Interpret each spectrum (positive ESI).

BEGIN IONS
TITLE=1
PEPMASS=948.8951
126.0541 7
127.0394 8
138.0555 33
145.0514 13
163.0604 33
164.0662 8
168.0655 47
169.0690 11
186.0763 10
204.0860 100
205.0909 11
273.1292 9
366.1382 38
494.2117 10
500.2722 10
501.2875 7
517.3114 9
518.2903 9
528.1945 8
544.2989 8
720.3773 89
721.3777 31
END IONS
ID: Fragments with one fitting formula: 168.0655 C8H10NO3+, 163.0604 C6H11O5+, 138.0555 C7H8NO2+, 127.0394 C6H7O3+. RT 2.4 min.

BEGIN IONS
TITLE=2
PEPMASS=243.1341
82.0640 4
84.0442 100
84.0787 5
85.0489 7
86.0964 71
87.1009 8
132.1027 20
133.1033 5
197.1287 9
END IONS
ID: Ion formula probably C11H19N2O4+. This spectrum alone may not be enough to confirm it. RT 2.9 min.
Peaks:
  84.0442 = C4H6NO+
  86.0964 = C5H12N+
  132.1027 = C6H14NO2+
  197.1287 = C10H17N2O2+ loss of CH2O2

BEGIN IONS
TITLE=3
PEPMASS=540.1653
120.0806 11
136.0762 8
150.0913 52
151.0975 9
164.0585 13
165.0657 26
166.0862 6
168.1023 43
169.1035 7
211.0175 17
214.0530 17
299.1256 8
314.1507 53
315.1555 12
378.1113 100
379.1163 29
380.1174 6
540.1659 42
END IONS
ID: Ion formula probably C23H30N3O10S+. Another ion of the same compound would help confirm this. RT 3.0 min.
Peaks:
  120.0806 = C8H10N+
  136.0762 = C8H10NO+
  150.0913 = C9H12NO+
  164.0585 = C8H8N2O2+•
  165.0657 = C8H9N2O2+
  166.0862 = C9H12NO2+
  168.1023 = C9H14NO2+
  214.0530 = C9H12NO3S+
  378.1113 = C17H20N3O5S+
  540.1659 = C23H30N3O10S+ precursor

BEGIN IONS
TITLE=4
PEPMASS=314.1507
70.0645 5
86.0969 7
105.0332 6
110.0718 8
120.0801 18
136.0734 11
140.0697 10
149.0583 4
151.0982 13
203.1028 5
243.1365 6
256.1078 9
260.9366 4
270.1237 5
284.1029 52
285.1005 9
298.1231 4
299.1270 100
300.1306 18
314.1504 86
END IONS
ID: Fragments with one fitting formula: 151.0982 C7H11N4+, 86.0969 C5H12N+. Tentative formulas, best first: C17H20N3O3+ (score 0.15, explains 52%). RT 3.0 min.

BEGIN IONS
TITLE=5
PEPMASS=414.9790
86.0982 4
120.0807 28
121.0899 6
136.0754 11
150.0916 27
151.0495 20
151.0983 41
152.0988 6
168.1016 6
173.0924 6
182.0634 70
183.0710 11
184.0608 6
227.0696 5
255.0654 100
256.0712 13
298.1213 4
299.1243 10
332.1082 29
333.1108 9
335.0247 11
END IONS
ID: Fragments with one fitting formula: 173.0924 C7H13N2O3+, 150.0916 C9H12NO+, 136.0754 C8H10NO+, 120.0807 C8H10N+. RT 3.1 min.

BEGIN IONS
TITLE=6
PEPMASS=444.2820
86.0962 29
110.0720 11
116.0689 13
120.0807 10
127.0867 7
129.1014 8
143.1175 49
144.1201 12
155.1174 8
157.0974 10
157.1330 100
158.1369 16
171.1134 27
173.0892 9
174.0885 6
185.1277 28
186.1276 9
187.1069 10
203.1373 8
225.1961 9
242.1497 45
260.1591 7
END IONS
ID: Likely formula C20H37N5O6 ([M+H]+, ion C20H38N5O6+). Class: Polypeptides. RT 3.1 min.
Peaks:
  86.0962 = C5H12N+
  110.0720 = C5H8N3+
  120.0807 = C8H10N+
  127.0867 = C6H11N2O+
  129.1014 = C6H13N2O+
  143.1175 = C7H15N2O+
  155.1174 = C8H15N2O+
  157.0974 = C7H13N2O2+
  157.1330 = C8H17N2O+
  171.1134 = C8H15N2O2+
  185.1277 = C9H17N2O2+
  186.1276 = C13H16N+
  187.1069 = C8H15N2O3+
  225.1961 = C13H25N2O+
  242.1497 = C11H20N3O3+

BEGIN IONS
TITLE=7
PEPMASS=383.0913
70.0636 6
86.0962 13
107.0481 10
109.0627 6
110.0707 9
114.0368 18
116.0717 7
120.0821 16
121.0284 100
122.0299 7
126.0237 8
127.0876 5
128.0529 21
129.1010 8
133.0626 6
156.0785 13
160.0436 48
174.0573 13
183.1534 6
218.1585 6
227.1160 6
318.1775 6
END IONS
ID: Likely formula C16H18N2O7S ([M+H]+, ion C16H19N2O7S+). Class: Carboxylic acids and derivatives. A better scan would help confirm this. RT 3.2 min.
Peaks:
  86.0962 = C5H12N+
  114.0368 = C5H8NS+
  121.0284 = C7H5O2+
  127.0876 = C6H11N2O+
  128.0529 = C6H10NS+
  160.0436 = C6H10NO2S+
Ranked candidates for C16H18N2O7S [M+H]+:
  0.18 CC1(C)SC(C(NC(=O)C(=O)c2ccc(O)cc2)C(=O)O)NC1C(=O)O (in silico)
  0.82 not listed

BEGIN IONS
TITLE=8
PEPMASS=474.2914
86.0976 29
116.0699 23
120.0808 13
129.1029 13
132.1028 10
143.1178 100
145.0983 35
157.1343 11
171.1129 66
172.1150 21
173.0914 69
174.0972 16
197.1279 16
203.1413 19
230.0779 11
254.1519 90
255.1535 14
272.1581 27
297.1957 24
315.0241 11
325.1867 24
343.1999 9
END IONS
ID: Likely formula C21H39N5O7 ([M+H]+, ion C21H40N5O7+). Class: Carboxylic acids and derivatives. RT 3.3 min.
Peaks:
  116.0699 = C5H10NO2+
  120.0808 = C8H10N+
  129.1029 = C6H13N2O+
  132.1028 = C6H14NO2+
  143.1178 = C7H15N2O+
  157.1343 = C8H17N2O+
  171.1129 = C8H15N2O2+
  173.0914 = C7H13N2O3+
  197.1279 = C10H17N2O2+
  203.1413 = C12H17N3+•
  230.0779 = C8H12N3O5+
  297.1957 = C19H25N2O+
  325.1867 = C15H25N4O4+

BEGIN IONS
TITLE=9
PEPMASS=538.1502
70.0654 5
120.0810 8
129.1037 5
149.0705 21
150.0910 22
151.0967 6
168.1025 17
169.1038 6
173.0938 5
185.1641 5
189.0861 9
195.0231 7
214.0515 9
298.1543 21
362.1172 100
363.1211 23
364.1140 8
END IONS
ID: Mass differences fit C6H8O6 to 362.1172. Fragments with one fitting formula: 168.1025 C9H14NO2+, 150.0910 C9H12NO+, 120.0810 C8H10N+. RT 3.5 min.

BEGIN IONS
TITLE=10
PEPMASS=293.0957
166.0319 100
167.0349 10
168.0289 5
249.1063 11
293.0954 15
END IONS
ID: Ion formula probably C14H17N2O3S+. RT 3.6 min.
Peaks:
  166.0319 = C8H8NOS+
  249.1063 = C13H17N2OS+ loss of CO2
  293.0954 = C14H17N2O3S+ precursor

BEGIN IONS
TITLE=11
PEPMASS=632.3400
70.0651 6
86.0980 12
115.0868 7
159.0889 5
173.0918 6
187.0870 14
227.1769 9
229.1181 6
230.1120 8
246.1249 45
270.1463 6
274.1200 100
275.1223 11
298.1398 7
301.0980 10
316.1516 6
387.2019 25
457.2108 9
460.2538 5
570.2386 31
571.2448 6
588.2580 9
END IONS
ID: [M+H]+ of C30H45N7O8; a weak lead is CCC(C)C(NC(=O)C(CC(C)C)NC(=O)C(Cc1c[nH]c2ccccc12)NC(=O)C(N)CO)C(=O)NC(CC(N)=O)C(=O)O or something close to it. RT 3.8 min.
Peaks:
  70.0651 = C4H8N+
  115.0868 = C5H11N2O+
  173.0918 = C7H13N2O3+
  187.0870 = C11H11N2O+
  229.1181 = C10H17N2O4+
  246.1249 = C15H18O3+•
  270.1463 = C13H16N7+
  274.1200 = C16H18O4+•
  298.1398 = C13H20N3O5+
  301.0980 = C19H13N2O2+
Ranked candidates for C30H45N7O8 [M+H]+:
  0.13 CCC(C)C(NC(=O)C(CC(C)C)NC(=O)C(Cc1c[nH]c2ccccc12)NC(=O)C(N)CO)C(=O)NC(CC(N)=O)C(=O)O
  0.04 CC(C)CC(NC(=O)C(CC(C)C)NC(=O)C(Cc1c[nH]c2ccccc12)NC(=O)C(N)CO)C(=O)NC(CC(N)=O)C(=O)O (in silico)
  0.83 not listed

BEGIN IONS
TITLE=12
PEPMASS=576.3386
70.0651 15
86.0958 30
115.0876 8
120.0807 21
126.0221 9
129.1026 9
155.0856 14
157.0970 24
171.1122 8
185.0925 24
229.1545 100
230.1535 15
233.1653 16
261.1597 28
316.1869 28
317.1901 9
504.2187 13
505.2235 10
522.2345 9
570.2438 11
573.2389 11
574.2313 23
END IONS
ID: Likely formula C29H45N5O7 ([M+H]+, ion C29H46N5O7+). A better scan would help confirm this. RT 3.8 min.
Peaks:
  70.0651 = C4H8N+
  86.0958 = C5H12N+
  120.0807 = C8H10N+
  129.1026 = C6H13N2O+
  155.0856 = C12H11+
  157.0970 = C7H13N2O2+
  171.1122 = C8H15N2O2+
  185.0925 = C8H13N2O3+
  229.1545 = C11H21N2O3+
  230.1535 = C15H20NO+
  233.1653 = C14H21N2O+
  261.1597 = C15H21N2O2+
  316.1869 = C14H26N3O5+

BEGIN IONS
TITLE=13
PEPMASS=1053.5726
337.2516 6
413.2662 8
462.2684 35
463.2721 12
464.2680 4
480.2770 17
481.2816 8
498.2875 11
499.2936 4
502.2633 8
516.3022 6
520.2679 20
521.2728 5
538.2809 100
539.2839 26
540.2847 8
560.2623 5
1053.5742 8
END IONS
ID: Composition C52H90N2NaO14S2+; not identified further. Some main peaks are unassigned, so the spectrum may be mixed. RT 4.6 min.

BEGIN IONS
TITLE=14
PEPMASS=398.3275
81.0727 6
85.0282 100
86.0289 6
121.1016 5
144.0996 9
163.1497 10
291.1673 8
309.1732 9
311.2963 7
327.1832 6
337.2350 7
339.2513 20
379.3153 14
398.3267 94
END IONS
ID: Composition C23H44NO4+; not identified further. A better scan would help confirm this. RT 6.3 min.
Peaks:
  85.0282 = C4H5O2+
  121.1016 = C9H13+
  398.3267 = C23H44NO4+ precursor

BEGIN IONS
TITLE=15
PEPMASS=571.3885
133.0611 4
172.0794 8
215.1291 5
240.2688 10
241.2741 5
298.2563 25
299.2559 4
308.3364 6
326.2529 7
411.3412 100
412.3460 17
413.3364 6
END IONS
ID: Ion formula probably C29H55N4O5S+. Class: Carboxylic acids and derivatives. RT 8.1 min.
Peaks:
  133.0611 = C4H9N2O3+
  172.0794 = C8H14NOS+
  215.1291 = C12H15N4+
  240.2688 = C16H34N+
  298.2563 = C18H36NS+
  411.3412 = C24H47N2OS+
  413.3364 = C23H45N2O4+

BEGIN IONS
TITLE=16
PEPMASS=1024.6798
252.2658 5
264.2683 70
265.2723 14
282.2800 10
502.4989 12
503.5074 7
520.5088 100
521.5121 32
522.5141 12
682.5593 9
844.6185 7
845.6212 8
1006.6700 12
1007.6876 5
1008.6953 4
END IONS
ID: Composition C52H98NO18+; not identified further. Some main peaks are unassigned, so the spectrum may be mixed. RT 9.3 min.

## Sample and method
Sample origin: Acinonyx jubatus
Mass spectrometer: maXis
Preparation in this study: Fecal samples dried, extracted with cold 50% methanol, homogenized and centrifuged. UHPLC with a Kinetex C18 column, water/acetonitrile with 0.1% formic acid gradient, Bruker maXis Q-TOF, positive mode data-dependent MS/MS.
Treatment: beef-only diet
Material: feces
Method: C18 UHPLC, maXis Q-TOF, positive mode
Extract: 50% methanol
Project: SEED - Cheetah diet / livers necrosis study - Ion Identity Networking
Keywords: cheetah, liver, diet, food, fecal
